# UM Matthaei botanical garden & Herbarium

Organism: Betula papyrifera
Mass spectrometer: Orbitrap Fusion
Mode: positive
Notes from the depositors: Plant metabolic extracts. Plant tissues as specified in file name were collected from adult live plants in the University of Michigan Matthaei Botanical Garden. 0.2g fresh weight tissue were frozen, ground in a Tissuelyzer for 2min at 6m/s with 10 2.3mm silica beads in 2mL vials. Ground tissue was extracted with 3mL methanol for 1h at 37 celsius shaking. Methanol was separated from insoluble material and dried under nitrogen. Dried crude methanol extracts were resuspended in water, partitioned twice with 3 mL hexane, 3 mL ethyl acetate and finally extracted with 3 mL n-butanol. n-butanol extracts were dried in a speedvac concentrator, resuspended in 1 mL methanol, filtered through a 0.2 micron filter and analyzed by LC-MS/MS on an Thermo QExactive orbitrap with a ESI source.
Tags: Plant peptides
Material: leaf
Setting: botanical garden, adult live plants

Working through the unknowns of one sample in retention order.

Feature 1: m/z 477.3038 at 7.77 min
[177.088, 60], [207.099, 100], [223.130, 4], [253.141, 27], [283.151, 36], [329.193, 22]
Not annotated.

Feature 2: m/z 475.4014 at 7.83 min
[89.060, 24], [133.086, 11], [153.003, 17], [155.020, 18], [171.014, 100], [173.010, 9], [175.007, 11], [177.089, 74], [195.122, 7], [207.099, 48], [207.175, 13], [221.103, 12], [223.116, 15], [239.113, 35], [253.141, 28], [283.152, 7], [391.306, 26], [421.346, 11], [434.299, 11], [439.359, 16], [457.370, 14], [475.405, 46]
Low-mass fragments fit 133.086 C6H13O3+, 89.060 C4H9O2+. Often a marker: 89.060 (polyethylene glycol unit); isomers are possible.

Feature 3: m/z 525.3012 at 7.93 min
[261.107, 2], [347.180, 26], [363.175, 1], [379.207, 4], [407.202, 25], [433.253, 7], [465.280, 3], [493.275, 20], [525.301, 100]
Mass differences fit CH4O to 493.275, C2H4O2 to 465.280. Ranked ion formulas (unconfirmed): C35H41O4+ (90% of fragment height).

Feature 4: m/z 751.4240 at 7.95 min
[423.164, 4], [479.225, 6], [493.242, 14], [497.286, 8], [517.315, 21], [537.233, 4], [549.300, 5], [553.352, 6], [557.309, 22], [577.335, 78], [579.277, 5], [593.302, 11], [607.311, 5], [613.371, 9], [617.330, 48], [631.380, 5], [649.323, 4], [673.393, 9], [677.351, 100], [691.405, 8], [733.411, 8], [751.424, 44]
Tentative composition C38H64NaO13+. A better scan would help confirm this.
Peak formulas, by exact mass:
m/z 423.164 C19H28NaO9+
m/z 493.242 C24H38NaO9+
m/z 517.315 C28H46NaO7+
m/z 537.233 C25H38NaO11+
m/z 553.352 C32H50NaO6+
m/z 557.309 C30H46NaO8+
m/z 577.335 C30H50NaO9+
m/z 607.311 C30H48NaO11+
m/z 617.330 C32H50NaO10+
m/z 649.323 C32H50NaO12+
m/z 673.393 C36H58NaO10+ (C2H6O3 lost)
m/z 677.351 C34H54NaO12+ (C4H10O lost)
m/z 691.405 C36H60NaO11+ (C2H4O2 lost)
m/z 751.424 precursor

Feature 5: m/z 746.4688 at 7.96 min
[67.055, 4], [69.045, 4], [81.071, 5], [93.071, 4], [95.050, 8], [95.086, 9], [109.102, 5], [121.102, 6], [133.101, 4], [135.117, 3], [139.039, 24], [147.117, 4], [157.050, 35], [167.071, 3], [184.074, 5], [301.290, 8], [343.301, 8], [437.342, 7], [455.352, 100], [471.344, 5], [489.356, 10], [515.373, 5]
Tentative composition C38H68NO13+. This ion alone may not settle the call.

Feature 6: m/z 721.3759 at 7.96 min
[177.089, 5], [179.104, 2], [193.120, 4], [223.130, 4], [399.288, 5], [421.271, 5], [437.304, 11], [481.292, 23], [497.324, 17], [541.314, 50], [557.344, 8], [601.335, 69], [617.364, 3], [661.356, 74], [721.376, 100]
Tentative composition C36H58NaO13+. A better scan would help confirm this.

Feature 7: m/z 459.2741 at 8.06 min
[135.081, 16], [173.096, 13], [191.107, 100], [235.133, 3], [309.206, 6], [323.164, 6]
[M+H]+ of C27H38O6, probably CCCCOCCOCC(O)COc1ccc(C(C)(C)c2ccc(OCC3CO3)cc2)cc1. Class: Benzene and substituted derivatives.
Peak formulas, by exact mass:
m/z 135.081 C9H11O+
m/z 173.096 C12H13O+
m/z 191.107 C12H15O2+ from *C(C)(C)c1ccc(OCC2CO2)cc1
m/z 309.206 C18H29O4+ from *C(C)(C)c1ccc(OCC(O)COCCOCCCC)cc1
Ranked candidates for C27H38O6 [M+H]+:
CCCCOCCOCC(O)COc1ccc(C(C)(C)c2ccc(OCC3CO3)cc2)cc1 (70%)
something else (30%)

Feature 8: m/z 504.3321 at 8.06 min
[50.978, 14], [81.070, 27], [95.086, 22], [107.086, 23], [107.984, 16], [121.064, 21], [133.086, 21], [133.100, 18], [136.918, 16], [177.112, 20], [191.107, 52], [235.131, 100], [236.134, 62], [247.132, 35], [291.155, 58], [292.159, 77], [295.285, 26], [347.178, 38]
Tentative composition C29H46NO6+. A better scan would help confirm this.

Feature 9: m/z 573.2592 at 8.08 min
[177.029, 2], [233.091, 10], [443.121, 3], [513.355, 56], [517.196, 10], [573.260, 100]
Tentative composition C29H43NaO8P+. This ion alone may not settle the call.

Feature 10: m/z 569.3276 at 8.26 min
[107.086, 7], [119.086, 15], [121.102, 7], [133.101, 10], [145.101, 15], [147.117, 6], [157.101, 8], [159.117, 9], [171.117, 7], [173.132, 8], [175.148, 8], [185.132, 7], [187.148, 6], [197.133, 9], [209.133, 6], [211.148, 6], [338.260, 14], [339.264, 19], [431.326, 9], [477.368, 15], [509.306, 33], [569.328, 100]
Low-mass fragments fit 159.117 C12H15+, 157.101 C12H13+, 147.117 C11H15+, 145.101 C11H13+, 133.101 C10H13+, 121.102 C9H13+, 119.086 C9H11+, 107.086 C8H11+.

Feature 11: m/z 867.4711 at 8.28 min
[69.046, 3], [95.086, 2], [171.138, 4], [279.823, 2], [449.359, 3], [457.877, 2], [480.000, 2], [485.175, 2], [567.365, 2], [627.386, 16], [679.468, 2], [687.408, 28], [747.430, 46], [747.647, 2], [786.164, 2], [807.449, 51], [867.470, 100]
Tentative composition C43H72NaO16+.

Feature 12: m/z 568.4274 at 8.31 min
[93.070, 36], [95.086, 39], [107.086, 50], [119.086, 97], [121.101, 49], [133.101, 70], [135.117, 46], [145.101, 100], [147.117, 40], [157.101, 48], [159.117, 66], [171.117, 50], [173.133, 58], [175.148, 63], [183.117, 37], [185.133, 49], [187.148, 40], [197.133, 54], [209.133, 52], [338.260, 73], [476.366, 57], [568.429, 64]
Low-mass fragments fit 173.133 C13H17+, 157.101 C12H13+, 145.101 C11H13+, 135.117 C10H15+, 133.101 C10H13+, 121.101 C9H13+, 119.086 C9H11+, 107.086 C8H11+, 95.086 C7H11+, 93.070 C7H9+.

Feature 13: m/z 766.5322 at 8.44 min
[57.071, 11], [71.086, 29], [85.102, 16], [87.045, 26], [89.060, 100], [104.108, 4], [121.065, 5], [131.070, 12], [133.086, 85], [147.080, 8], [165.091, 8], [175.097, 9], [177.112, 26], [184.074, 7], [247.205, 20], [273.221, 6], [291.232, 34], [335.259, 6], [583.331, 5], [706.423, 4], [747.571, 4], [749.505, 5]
[M+NH4]+ of C39H72O13; a weak lead is CCCCCCCCCc1ccc(OCCOCCOCCOCCOCCOCCOCCOCCOCCOCCOCCOCCO)cc1 or something close to it.
Peak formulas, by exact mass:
m/z 57.071 C4H9+
m/z 71.086 C5H11+
m/z 85.102 C6H13+
m/z 87.045 C4H7O2+
m/z 89.060 C4H9O2+
m/z 121.065 C8H9O+
m/z 131.070 C6H11O3+
m/z 133.086 C6H13O3+
m/z 147.080 C10H11O+
m/z 165.091 C10H13O2+
m/z 175.097 C8H15O4+
m/z 177.112 C8H17O4+
m/z 247.205 C17H27O+
m/z 291.232 C19H31O2+
m/z 335.259 C21H35O3+
m/z 749.505 C39H73O13+ (NH3 lost)
Ranked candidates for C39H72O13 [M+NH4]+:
CCCCCCCCCc1ccc(OCCOCCOCCOCCOCCOCCOCCOCCOCCOCCOCCOCCO)cc1 (33%)
CCCCCCC(C)(C)c1ccc(OCCOCCOCCOCCOCCOCCOCCOCCOCCOCCOCCOCCO)cc1 (4%)
something else (63%)

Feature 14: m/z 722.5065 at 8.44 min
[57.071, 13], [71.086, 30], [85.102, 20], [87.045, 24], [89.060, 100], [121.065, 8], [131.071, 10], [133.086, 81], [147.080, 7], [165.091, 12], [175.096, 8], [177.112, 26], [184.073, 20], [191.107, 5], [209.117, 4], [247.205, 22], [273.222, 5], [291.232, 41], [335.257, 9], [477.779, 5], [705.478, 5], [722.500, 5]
[M+NH4]+ of C37H68O12; a weak lead is CCCCCCCCCc1ccc(OCCOCCOCCOCCOCCOCCOCCOCCOCCOCCOCCO)cc1 or something close to it. Class: Phenol ethers.
Peak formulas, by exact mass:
m/z 57.071 C4H9+
m/z 71.086 C5H11+
m/z 85.102 C6H13+
m/z 87.045 C4H7O2+
m/z 89.060 C4H9O2+
m/z 121.065 C8H9O+
m/z 131.071 C6H11O3+
m/z 133.086 C6H13O3+
m/z 147.080 C10H11O+
m/z 165.091 C10H13O2+
m/z 175.096 C8H15O4+
m/z 177.112 C8H17O4+
m/z 184.073 C9H12O4+•
m/z 191.107 C12H15O2+
m/z 209.117 C12H17O3+
m/z 247.205 C17H27O+
m/z 273.222 C19H29O+
m/z 291.232 C19H31O2+
m/z 722.500 precursor
Ranked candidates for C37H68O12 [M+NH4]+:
CCCCCCCCCc1ccc(OCCOCCOCCOCCOCCOCCOCCOCCOCCOCCOCCO)cc1 (37%)
CCCCCCC(C)(C)c1ccc(OCCOCCOCCOCCOCCOCCOCCOCCOCCOCCOCCO)cc1 (11%)
CCC(C)CCC(CC)c1ccc(OCCOCCOCCOCCOCCOCCOCCOCCOCCOCCOCCO)cc1 (6%)
something else (46%)

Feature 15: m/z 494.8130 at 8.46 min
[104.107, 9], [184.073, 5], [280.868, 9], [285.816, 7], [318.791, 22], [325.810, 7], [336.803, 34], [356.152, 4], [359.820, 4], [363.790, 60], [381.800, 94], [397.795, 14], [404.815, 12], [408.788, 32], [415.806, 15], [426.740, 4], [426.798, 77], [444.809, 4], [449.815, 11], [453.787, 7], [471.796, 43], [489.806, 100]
Likely inorganic or metal-containing ion.
